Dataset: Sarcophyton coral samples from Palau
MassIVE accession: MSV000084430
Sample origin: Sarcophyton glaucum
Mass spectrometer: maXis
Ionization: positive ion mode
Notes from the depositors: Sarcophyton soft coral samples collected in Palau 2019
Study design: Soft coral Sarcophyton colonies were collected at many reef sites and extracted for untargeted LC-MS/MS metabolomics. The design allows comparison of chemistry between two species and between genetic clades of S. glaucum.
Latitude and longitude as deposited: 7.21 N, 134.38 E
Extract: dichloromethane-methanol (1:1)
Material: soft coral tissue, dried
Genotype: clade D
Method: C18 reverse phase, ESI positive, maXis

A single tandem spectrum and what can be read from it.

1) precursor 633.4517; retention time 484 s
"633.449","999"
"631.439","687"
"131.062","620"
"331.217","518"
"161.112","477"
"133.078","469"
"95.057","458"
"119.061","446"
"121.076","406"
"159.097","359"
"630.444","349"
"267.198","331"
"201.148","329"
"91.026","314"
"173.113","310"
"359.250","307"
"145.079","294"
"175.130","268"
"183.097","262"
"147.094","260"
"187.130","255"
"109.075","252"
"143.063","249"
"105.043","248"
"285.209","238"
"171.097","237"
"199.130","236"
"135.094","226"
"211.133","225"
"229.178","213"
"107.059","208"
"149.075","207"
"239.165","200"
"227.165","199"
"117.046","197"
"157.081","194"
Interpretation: Low-mass fragments fit 119.061 C7H7N2+. No formula scored well. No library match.
